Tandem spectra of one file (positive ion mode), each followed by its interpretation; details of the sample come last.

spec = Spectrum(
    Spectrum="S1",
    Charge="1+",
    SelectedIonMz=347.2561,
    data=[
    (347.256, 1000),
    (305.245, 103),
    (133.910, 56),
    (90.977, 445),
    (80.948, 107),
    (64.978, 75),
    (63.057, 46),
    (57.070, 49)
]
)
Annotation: Composition C20H36NaO3+; not identified further. Another ion of the same compound would help confirm this. Eluted at 4.8 min.

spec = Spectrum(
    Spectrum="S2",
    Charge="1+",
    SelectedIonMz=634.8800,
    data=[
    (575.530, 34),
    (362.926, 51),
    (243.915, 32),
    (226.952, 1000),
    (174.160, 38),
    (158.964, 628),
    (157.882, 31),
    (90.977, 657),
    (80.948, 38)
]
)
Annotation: Likely inorganic or metal-containing ion. Confidence 0.80. Eluted at 4.8 min.

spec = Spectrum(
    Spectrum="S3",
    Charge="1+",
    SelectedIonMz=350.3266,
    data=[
    (333.275, 36),
    (152.100, 34),
    (151.097, 1000, "C6H15O4+"),
    (133.086, 148),
    (89.060, 908),
    (85.101, 137, "C6H13+"),
    (80.948, 36),
    (73.029, 428, "C3H5O2+"),
    (71.086, 159, "C5H11+"),
    (57.070, 268, "C4H9+")
]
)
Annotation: [M+NH4]+ of C19H40O4; a weak lead is 2-[2-(2-tridecoxyethoxy)ethoxy]ethanol, CCCCCCCCCCCCCOCCOCCOCCO or something close to it. Likely class: Organooxygen compounds. Confidence 0.63. Eluted at 4.8 min.
Structure candidates for C19H40O4 [M+NH4]+, most likely first: 2-[2-(2-tridecoxyethoxy)ethoxy]ethanol, CCCCCCCCCCCCCOCCOCCOCCO (63%) | 2-[2-[2-(11-methyldodecoxy)ethoxy]ethoxy]ethanol, CC(C)CCCCCCCCCCOCCOCCOCCO (3%) | something else (34%)

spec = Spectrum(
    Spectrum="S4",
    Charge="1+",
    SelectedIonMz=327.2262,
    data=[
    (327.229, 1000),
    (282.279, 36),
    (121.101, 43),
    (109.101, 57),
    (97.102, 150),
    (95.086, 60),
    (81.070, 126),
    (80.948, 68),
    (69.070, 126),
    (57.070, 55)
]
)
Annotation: Low-mass fragments fit 121.101 C9H13+, 109.101 C8H13+, 97.102 C7H13+, 95.086 C7H11+, 81.070 C6H9+, 69.070 C5H9+, 57.070 C4H9+. Eluted at 4.8 min.

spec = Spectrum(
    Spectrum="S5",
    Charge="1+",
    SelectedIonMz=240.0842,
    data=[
    (240.084, 145, "C9H15NNaO5+ (precursor)"),
    (180.063, 32),
    (173.100, 108),
    (172.097, 1000, "C8H14NO3+ loss of CHNaO2"),
    (158.081, 275, "C7H12NO3+ loss of C2H3NaO2"),
    (87.044, 646, "C4H7O2+"),
    (86.060, 42, "C4H8NO+"),
    (73.029, 43, "C3H5O2+")
]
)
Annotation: Likely formula C9H15NO5 ([M+Na]+, ion C9H15NNaO5+). Another ion of the same compound would help confirm this. Confidence 0.76. Eluted at 4.8 min.

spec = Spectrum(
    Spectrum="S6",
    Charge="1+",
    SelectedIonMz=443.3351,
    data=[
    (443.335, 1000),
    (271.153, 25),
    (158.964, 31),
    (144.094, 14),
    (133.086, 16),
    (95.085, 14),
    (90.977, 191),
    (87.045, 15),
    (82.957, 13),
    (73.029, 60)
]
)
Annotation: Composition C23H48NaO6+; not identified further. Another ion of the same compound would help confirm this. Eluted at 4.8 min.

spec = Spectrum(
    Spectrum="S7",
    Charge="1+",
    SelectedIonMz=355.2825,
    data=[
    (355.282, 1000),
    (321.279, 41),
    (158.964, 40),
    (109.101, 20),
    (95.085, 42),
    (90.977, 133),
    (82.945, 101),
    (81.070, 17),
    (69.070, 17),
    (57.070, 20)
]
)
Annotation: Ion formula probably C21H39O4+. This scan alone may not settle the call. Eluted at 4.8 min.

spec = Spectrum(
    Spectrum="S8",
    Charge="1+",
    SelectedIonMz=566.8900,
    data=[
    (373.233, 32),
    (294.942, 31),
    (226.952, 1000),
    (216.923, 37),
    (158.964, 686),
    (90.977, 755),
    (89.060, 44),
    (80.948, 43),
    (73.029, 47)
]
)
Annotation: Likely inorganic or metal-containing ion. Confidence 0.80. Eluted at 4.8 min.

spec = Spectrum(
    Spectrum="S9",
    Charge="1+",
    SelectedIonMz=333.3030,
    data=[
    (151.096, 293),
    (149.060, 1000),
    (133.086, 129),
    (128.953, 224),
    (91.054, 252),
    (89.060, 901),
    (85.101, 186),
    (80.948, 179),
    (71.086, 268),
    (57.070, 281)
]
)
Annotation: Low-mass fragments fit 91.054 C7H7+, 89.060 C4H9O2+, 85.101 C6H13+, 71.086 C5H11+, 57.070 C4H9+. Eluted at 4.9 min.

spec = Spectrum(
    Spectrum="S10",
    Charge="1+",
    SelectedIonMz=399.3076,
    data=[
    (399.308, 1000, "C21H44NaO5+ (precursor)"),
    (299.161, 74),
    (199.073, 154),
    (128.953, 133),
    (101.096, 85, "C6H13O+"),
    (83.086, 76, "C6H11+"),
    (80.948, 91),
    (73.029, 96, "C3H5O2+"),
    (71.086, 44, "C5H11+"),
    (57.070, 159, "C4H9+")
]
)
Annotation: Likely formula C21H44O5 ([M+Na]+, ion C21H44NaO5+). Likely class: Organooxygen compounds. Another ion of the same compound would help confirm this. Confidence 0.83. Eluted at 4.9 min.

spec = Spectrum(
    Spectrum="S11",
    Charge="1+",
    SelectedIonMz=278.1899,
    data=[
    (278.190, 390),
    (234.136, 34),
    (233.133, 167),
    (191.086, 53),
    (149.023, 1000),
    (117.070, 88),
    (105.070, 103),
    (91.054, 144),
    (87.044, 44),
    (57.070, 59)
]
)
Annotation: Composition C20H24N+; not identified further. Much of the strong signal is not assigned to this ion. Eluted at 4.9 min.

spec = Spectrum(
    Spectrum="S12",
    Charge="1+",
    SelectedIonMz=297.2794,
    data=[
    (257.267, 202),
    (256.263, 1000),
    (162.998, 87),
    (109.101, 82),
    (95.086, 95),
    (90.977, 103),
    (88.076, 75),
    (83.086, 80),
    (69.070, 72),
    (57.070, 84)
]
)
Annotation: Likely formula C19H36O2 ([M+H]+, ion C19H37O2+). Much of the strong signal is not assigned to this ion. Eluted at 4.9 min.

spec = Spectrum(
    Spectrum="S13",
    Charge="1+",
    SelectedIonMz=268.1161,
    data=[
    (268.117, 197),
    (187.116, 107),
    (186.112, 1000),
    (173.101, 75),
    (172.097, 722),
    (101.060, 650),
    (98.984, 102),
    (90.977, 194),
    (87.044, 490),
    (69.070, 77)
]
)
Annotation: Ranked ion formulas (unconfirmed): C13H18NO5+, score 0.08. Low-mass fragments fit 87.044 C4H7O2+, 69.070 C5H9+. Eluted at 4.9 min.

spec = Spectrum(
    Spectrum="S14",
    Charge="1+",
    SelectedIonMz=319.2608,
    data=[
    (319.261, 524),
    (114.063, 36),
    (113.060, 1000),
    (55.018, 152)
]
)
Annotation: Ranked ion formulas (unconfirmed): C19H36NaO2+, score 0.12. Low-mass fragments fit 55.018 C3H3O+. Eluted at 4.9 min.

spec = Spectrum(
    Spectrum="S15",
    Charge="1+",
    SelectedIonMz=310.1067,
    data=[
    (310.106, 1000, "C18H16NO4+ (precursor)"),
    (282.076, 413, "C16H12NO4+ loss of C2H4"),
    (238.086, 198, "C15H12NO2+ loss of C3H4O2"),
    (97.101, 222),
    (95.085, 293),
    (90.977, 246),
    (87.044, 214, "C4H7O2+"),
    (83.085, 212),
    (83.049, 346, "C5H7O+"),
    (69.070, 227, "C5H9+")
]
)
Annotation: Ion formula probably C18H16NO4+. This scan alone may not settle the call. Confidence 0.76. Eluted at 4.9 min.

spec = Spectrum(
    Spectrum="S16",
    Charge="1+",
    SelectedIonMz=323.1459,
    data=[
    (323.147, 1000, "C15H24NaO6+ (precursor)"),
    (251.125, 120, "C12H20NaO4+ loss of C3H4O2"),
    (97.101, 62, "C7H13+"),
    (95.085, 109, "C7H11+"),
    (87.044, 46, "C4H7O2+"),
    (83.086, 42, "C6H11+"),
    (81.070, 50, "C6H9+"),
    (71.086, 53, "C5H11+"),
    (69.070, 109, "C5H9+"),
    (57.070, 54, "C4H9+")
]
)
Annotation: Ion formula probably C15H24NaO6+. Confidence 0.51. Eluted at 4.9 min.

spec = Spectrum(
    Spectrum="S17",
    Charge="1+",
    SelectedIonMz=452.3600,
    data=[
    (239.150, 234, "C10H23O6+"),
    (177.113, 114, "C8H17O4+"),
    (133.086, 347, "C6H13O3+"),
    (97.101, 116, "C7H13+"),
    (90.977, 113),
    (89.060, 1000, "C4H9O2+"),
    (85.101, 126, "C6H13+"),
    (73.029, 641, "C3H5O2+"),
    (71.086, 312, "C5H11+"),
    (57.070, 398, "C4H9+")
]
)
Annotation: Likely formula C23H46O7 ([M+NH4]+, ion C23H50NO7+). Likely class: Carboxylic acids and derivatives. Confidence 0.86. Eluted at 4.9 min.
Structure candidates for C23H46O7 [M+NH4]+, most likely first: CCCCCCCCCCCCOCCOCCOCCOCCOCCOC=O (in silico) (9%) | C=CCCCCCCCCCOCCOCCOCCOCCOCCOCCO (7%) | something else (84%)

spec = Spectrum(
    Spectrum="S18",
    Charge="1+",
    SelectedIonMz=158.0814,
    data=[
    (158.081, 749, "C7H12NO3+ (precursor)"),
    (115.964, 35),
    (112.076, 37),
    (102.091, 241, "C5H12NO+ loss of C2O2"),
    (90.977, 837),
    (87.044, 582, "C4H7O2+ loss of C3H5NO"),
    (86.060, 282, "C4H8NO+ loss of C3H4O2"),
    (74.032, 33),
    (73.029, 1000, "C3H5O2+ loss of C4H7NO"),
    (57.070, 45, "C4H9+")
]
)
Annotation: Ion formula probably C7H12NO3+. Confidence 0.81. Eluted at 5.0 min.

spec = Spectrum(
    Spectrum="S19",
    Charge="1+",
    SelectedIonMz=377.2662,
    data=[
    (377.267, 1000, "C21H38NaO4+ (precursor)"),
    (336.120, 392),
    (331.261, 71, "C20H36NaO2+ loss of CH2O2"),
    (156.139, 68),
    (151.096, 52, "C6H15O4+"),
    (90.977, 197),
    (89.060, 74),
    (73.029, 198, "C3H5O2+"),
    (71.086, 173, "C5H11+"),
    (57.070, 305, "C4H9+")
]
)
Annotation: Ion formula probably C21H38NaO4+. Another ion of the same compound would help confirm this. Confidence 0.87. Eluted at 5.0 min.

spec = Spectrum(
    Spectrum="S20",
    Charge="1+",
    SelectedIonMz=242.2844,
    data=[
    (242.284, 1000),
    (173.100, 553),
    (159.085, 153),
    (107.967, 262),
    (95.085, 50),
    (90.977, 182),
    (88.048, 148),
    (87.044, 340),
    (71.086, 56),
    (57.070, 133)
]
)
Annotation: Composition C16H36N+; not identified further. Much of the strong signal is not assigned to this ion. Eluted at 5.0 min.

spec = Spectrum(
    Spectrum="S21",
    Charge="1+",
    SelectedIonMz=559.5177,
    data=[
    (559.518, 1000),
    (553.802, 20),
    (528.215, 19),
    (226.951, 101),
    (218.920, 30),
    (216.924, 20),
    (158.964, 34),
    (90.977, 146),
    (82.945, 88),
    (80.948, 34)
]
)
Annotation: Composition C34H68N2NaO2+; not identified further. Another ion of the same compound would help confirm this. Eluted at 5.0 min.

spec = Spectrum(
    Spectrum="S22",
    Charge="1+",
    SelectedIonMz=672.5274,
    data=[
    (177.112, 198, "C8H17O4+"),
    (133.086, 591, "C6H13O3+"),
    (117.091, 120, "C6H13O2+"),
    (99.117, 52, "C7H15+"),
    (89.060, 1000, "C4H9O2+"),
    (87.044, 129, "C4H7O2+"),
    (85.101, 175, "C6H13+"),
    (73.065, 118, "C4H9O+"),
    (71.086, 309, "C5H11+"),
    (57.070, 320, "C4H9+")
]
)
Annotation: [M+NH4]+ of C34H70O11; a weak lead is CCCCCCCCCCCCCCOCCOCCOCCOCCOCCOCCOCCOCCOCCOCCO or something close to it. Likely class: Organooxygen compounds. Confidence 0.59. Eluted at 5.0 min.
Structure candidates for C34H70O11 [M+NH4]+, most likely first: CCCCCCCCCCCCCCOCCOCCOCCOCCOCCOCCOCCOCCOCCOCCO (59%) | something else (41%)

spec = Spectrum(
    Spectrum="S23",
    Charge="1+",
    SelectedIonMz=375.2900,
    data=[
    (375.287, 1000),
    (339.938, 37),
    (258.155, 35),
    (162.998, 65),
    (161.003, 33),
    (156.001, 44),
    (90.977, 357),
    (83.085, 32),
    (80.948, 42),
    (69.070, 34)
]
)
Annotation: Low-mass fragments fit 83.085 C6H11+, 69.070 C5H9+. Eluted at 5.0 min.

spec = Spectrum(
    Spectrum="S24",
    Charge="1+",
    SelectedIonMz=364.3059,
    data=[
    (226.951, 133),
    (158.964, 448),
    (151.096, 441, "C6H15O4+"),
    (133.086, 144),
    (90.977, 1000),
    (89.060, 512),
    (85.101, 139, "C6H13+"),
    (73.029, 979, "C3H5O2+"),
    (71.086, 189, "C5H11+"),
    (57.070, 242, "C4H9+")
]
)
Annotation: Composition C19H42NO5+; not identified further. Confidence 0.99. Eluted at 5.0 min.

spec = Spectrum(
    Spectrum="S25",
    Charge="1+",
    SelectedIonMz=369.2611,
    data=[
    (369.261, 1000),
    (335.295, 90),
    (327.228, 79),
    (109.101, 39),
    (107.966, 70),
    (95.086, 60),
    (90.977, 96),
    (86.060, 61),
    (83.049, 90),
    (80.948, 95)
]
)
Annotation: Composition C19H38NaO5+; not identified further. Another ion of the same compound would help confirm this. Eluted at 5.0 min.

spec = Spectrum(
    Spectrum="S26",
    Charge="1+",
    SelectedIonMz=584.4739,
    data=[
    (226.951, 123),
    (177.112, 137, "C8H17O4+"),
    (158.964, 112),
    (133.086, 453, "C6H13O3+"),
    (97.102, 57, "C7H13+"),
    (90.977, 208),
    (89.060, 1000, "C4H9O2+"),
    (85.101, 199, "C6H13+"),
    (71.086, 336, "C5H11+"),
    (57.070, 280, "C4H9+")
]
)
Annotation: [M+NH4]+ of C30H62O9; a weak lead is CCCCCCCCCCCCCCOCCOCCOCCOCCOCCOCCOCCOCCO or something close to it. Likely class: Organooxygen compounds. Confidence 0.58. Eluted at 5.0 min.
Structure candidates for C30H62O9 [M+NH4]+, most likely first: CCCCCCCCCCCCCCOCCOCCOCCOCCOCCOCCOCCOCCO (58%) | something else (42%)

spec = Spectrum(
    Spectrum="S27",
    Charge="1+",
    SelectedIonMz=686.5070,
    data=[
    (447.344, 94),
    (360.030, 85),
    (277.745, 77),
    (133.086, 138, "C6H13O3+"),
    (91.057, 469),
    (89.060, 473, "C4H9O2+"),
    (85.101, 134, "C6H13+"),
    (73.029, 1000, "C3H5O2+"),
    (71.086, 162, "C5H11+"),
    (57.070, 263, "C4H9+")
]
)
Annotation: Likely formula C34H68O12 ([M+NH4]+, ion C34H72NO12+). Likely class: Carboxylic acids and derivatives. This scan alone may not settle the call. Confidence 0.86. Eluted at 5.0 min.
Structure candidates for C34H68O12 [M+NH4]+, most likely first: CCCCCCCCCCCCCOCCOCCOCCOCCOCCOCCOCCOCCOCCOCCC(=O)O (14%) | CCCCCCCCCCCCCOCCOCCOCCOCCOCCOCCOCCOCCOCCOCCOC=O (in silico) (10%) | something else (76%)

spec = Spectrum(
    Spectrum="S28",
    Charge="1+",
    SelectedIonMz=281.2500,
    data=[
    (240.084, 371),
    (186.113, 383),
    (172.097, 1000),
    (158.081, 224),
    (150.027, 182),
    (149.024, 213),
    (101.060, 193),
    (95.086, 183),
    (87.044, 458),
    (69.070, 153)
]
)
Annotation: Low-mass fragments fit 69.070 C5H9+. Eluted at 5.0 min.

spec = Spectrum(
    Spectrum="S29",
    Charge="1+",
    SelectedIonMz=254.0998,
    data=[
    (254.100, 143, "C10H17NNaO5+ (precursor)"),
    (194.079, 59, "C8H13NNaO3+ loss of C2H4O2"),
    (186.113, 102, "C9H16NO3+ loss of CHNaO2"),
    (173.101, 96),
    (172.097, 1000, "C8H14NO3+ loss of C2H3NaO2"),
    (101.060, 67, "C5H9O2+"),
    (87.044, 623, "C4H7O2+"),
    (86.060, 33)
]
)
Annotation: Tentatively 2-[acetyl(2-acetyloxyethyl)amino]ethyl acetate, CC(=O)OCCN(CCOC(C)=O)C(C)=O (C10H17NO5, [M+Na]+). Likely class: Carboxylic acids and derivatives. Confidence 0.65. Eluted at 5.0 min.
Structure candidates for C10H17NO5 [M+Na]+, most likely first: 2-[acetyl(2-acetyloxyethyl)amino]ethyl acetate, CC(=O)OCCN(CCOC(C)=O)C(C)=O (65%) | something else (35%)

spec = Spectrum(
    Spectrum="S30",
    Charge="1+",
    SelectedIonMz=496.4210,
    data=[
    (479.395, 105, "C26H55O7+ loss of NH3"),
    (285.279, 53),
    (283.176, 161, "C12H27O7+"),
    (177.113, 168),
    (133.086, 457),
    (89.060, 1000),
    (85.101, 178, "C6H13+"),
    (83.086, 57, "C6H11+"),
    (71.086, 283, "C5H11+"),
    (57.070, 230, "C4H9+")
]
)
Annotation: [M+NH4]+ of C26H54O7; a weak lead is 3,6,9,12,15,18-Hexaoxadotriacontan-1-ol, CCCCCCCCCCCCCCOCCOCCOCCOCCOCCOCCO or something close to it. Likely class: Organooxygen compounds. Confidence 0.58. Eluted at 5.0 min.
Structure candidates for C26H54O7 [M+NH4]+, most likely first: 3,6,9,12,15,18-Hexaoxadotriacontan-1-ol, CCCCCCCCCCCCCCOCCOCCOCCOCCOCCOCCO (58%) | something else (42%)

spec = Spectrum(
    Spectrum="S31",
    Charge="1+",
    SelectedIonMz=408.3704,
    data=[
    (391.343, 170, "C22H47O5+ loss of NH3"),
    (195.123, 601, "C8H19O5+"),
    (177.112, 98),
    (151.096, 81, "C6H15O4+"),
    (133.086, 487),
    (107.070, 94, "C4H11O3+"),
    (89.060, 1000),
    (85.101, 167, "C6H13+"),
    (71.086, 293, "C5H11+"),
    (57.070, 299, "C4H9+")
]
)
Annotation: [M+NH4]+ of C22H46O5; a weak lead is 2-[2-[2-(2-tetradecoxyethoxy)ethoxy]ethoxy]ethanol, CCCCCCCCCCCCCCOCCOCCOCCOCCO or something close to it. Likely class: Organooxygen compounds. Confidence 0.69. Eluted at 5.0 min.
Structure candidates for C22H46O5 [M+NH4]+, most likely first: 2-[2-[2-(2-tetradecoxyethoxy)ethoxy]ethoxy]ethanol, CCCCCCCCCCCCCCOCCOCCOCCOCCO (69%) | something else (31%)

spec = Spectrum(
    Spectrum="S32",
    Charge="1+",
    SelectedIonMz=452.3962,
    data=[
    (435.369, 136, "C24H51O6+ loss of NH3"),
    (239.149, 224, "C10H23O6+"),
    (177.112, 83),
    (133.086, 538),
    (97.101, 53, "C7H13+"),
    (89.060, 1000),
    (85.101, 142, "C6H13+"),
    (71.086, 253, "C5H11+"),
    (69.070, 50, "C5H9+"),
    (57.070, 238, "C4H9+")
]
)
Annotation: Likely formula C24H50O6 ([M+NH4]+, ion C24H54NO6+). Likely class: Organooxygen compounds. This scan alone may not settle the call. Confidence 0.86. Eluted at 5.1 min.
Structure candidates for C24H50O6 [M+NH4]+, most likely first: CCCCCCCCCCCCCCOCCOCCOCCOCCOCCO (44%) | something else (56%)

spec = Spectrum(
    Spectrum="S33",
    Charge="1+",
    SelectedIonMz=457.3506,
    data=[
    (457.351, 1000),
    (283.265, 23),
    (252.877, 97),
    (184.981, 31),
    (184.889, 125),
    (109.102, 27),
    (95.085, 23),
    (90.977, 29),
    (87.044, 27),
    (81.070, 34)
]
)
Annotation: Low-mass fragments fit 109.102 C8H13+, 95.085 C7H11+, 87.044 C4H7O2+, 81.070 C6H9+. Eluted at 5.1 min.

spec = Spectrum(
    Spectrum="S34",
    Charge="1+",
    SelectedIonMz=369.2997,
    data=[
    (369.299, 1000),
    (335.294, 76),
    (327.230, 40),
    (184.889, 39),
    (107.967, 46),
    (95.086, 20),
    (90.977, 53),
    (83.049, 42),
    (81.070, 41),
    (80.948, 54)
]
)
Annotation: Ion formula probably C22H41O4+. This scan alone may not settle the call. Eluted at 5.1 min.

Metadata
Sample origin: Homo sapiens
Acquired on: Q Exactive
Study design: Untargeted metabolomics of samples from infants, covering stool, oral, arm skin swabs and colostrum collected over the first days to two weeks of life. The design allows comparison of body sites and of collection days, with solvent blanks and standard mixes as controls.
Run type: standard
Method: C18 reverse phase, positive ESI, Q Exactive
Extract: ethanol-water (9:1)
